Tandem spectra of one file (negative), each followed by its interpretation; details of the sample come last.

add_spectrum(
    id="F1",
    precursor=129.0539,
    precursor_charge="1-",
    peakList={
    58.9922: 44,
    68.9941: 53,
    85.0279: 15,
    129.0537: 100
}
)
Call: Ion C6H9O3-, likely [M-H]- of C6H10O3; structure open. RT = 120 s CE 35.

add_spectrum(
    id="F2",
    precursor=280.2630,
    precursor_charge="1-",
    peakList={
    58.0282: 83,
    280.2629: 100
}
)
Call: The ion is C18H34NO-. RT = 135 s CE 35.

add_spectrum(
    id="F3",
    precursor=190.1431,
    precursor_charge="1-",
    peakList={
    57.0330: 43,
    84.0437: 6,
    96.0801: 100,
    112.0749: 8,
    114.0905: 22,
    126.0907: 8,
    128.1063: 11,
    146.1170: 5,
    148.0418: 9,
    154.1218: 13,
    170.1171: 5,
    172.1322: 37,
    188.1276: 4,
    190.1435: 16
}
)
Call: Neutral losses: H2O to 172.1322, 2 H2O to 154.1218. The ion is C9H20NO3-. RT = 120 s CE 35.

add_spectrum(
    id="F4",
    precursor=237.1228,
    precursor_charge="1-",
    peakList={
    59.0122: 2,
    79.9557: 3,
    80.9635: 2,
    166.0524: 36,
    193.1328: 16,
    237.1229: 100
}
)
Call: Neutral losses: CO2 to 193.1328. Tentative composition C12H17N2O3-. This scan alone may not settle the call. RT = 151 s CE 35.

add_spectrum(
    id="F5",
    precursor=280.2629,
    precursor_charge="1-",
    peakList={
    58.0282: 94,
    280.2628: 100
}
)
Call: The ion is C18H34NO-. RT = 160 s CE 35.

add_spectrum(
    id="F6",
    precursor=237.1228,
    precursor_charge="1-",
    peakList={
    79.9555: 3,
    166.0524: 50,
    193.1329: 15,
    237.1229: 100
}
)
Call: Neutral losses: CO2 to 193.1329. Tentative composition C12H17N2O3-. This scan alone may not settle the call. RT = 176 s CE 35.

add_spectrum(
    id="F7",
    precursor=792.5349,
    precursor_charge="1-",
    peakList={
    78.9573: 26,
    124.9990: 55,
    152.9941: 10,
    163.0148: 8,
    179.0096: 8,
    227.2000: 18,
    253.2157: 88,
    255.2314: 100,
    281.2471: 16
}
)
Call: Fragments: 255.2314 C16H31O2-, 253.2157 C16H29O2-, 227.2000 C14H27O2-. [M-H]- of C41H80NO11P; a weak lead is CCCCCCCCCCCCCCCC(=O)OCC(COP(=O)(O)OCCNC(=O)OCCOC)OC(=O)CCCCCCCCCCCCCCC or something close to it. RT = 141 s CE 35.
Candidates for C41H80NO11P [M-H]-, with the chance of each: 0.51 CCCCCCCCCCCCCCCC(=O)OCC(COP(=O)(O)OCCNC(=O)OCCOC)OC(=O)CCCCCCCCCCCCCCC; 0.49 none of these

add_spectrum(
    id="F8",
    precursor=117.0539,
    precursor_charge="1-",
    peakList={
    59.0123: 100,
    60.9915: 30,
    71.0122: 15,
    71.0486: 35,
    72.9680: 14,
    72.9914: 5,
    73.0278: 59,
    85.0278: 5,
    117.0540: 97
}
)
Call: Neutral losses: CH2O2 to 71.0486, C2H6O to 71.0122, C4H8 to 60.9915. RT = 170 s CE 35.

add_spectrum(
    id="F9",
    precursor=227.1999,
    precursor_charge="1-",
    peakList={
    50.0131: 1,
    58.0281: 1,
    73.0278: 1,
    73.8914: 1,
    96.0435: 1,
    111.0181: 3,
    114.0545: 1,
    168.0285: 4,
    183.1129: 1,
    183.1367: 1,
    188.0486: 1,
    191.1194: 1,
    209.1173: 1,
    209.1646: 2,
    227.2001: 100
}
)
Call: Tentative composition C14H27O2-. This scan alone may not settle the call. RT = 167 s CE 35.

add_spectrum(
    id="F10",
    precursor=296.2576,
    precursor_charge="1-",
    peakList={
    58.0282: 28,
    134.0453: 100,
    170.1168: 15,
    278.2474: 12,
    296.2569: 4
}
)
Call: Neutral losses: H2O to 278.2474. The ion is C18H34NO2-. This scan alone may not settle the call. Much of the strong signal is not assigned to this ion. RT = 142 s CE 35.

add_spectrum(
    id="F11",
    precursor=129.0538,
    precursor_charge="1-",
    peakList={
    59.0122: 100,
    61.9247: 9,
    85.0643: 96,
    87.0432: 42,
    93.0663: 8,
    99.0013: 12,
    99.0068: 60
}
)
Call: Neutral losses: C2H2O to 87.0432, CO2 to 85.0643. The spectrum may be mixed. RT = 141 s CE 35.

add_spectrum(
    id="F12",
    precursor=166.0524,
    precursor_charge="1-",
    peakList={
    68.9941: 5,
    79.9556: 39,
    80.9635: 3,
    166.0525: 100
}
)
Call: Likely inorganic or metal-containing ion. This scan alone may not settle the call. RT = 154 s CE 35.

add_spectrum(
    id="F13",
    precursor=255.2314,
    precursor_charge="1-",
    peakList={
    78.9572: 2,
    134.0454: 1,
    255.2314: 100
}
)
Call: Ion C16H31O2-, likely [M-H]- of C16H32O2; structure open. RT = 173 s CE 35.

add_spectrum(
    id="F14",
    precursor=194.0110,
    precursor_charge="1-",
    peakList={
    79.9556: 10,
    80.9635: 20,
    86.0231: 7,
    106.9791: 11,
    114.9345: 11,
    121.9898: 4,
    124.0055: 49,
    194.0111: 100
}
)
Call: Ion C5H8NO5S-, likely [M-H]- of C5H9NO5S; structure open. RT = 154 s CE 35.

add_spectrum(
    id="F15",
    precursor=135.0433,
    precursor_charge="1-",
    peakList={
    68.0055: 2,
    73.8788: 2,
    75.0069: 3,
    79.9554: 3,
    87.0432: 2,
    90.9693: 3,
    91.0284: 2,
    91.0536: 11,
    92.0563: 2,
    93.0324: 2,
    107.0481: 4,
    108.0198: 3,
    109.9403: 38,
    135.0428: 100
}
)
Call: Neutral losses: CO to 107.0481, CO2 to 91.0536. RT = 151 s CE 35.

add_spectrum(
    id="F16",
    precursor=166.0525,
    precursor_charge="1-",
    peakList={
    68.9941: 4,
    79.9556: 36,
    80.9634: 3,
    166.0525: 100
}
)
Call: Likely inorganic or metal-containing ion. This scan alone may not settle the call. RT = 126 s CE 35.

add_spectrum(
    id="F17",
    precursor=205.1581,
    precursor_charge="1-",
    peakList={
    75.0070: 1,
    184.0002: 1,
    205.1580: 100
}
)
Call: The ion is C14H21O-. This scan alone may not settle the call. RT = 118 s CE 35.

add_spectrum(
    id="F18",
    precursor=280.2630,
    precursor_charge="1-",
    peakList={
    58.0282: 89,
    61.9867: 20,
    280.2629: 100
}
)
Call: The ion is C18H34NO-. Much of the strong signal is not assigned to this ion. RT = 185 s CE 35.

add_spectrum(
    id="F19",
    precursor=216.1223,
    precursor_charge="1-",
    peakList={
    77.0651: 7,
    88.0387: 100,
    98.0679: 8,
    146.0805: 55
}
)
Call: The ion is C10H18NO4-. This scan alone may not settle the call. Much of the strong signal is not assigned to this ion. RT = 163 s CE 35.

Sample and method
Organism or sample type: Mus musculus
Mass spectrometer: Thermo Q Exactive Orbitrap
Preparation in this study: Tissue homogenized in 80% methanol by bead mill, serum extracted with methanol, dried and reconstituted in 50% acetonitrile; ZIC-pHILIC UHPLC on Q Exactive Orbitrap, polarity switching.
Treatment: 13C-glucose infusion of dam for 3 hours
Health: normal pregnancy (euglycemic)
Genotype: wild type dam
Material: fetal brain
Time: embryonic day 12
Data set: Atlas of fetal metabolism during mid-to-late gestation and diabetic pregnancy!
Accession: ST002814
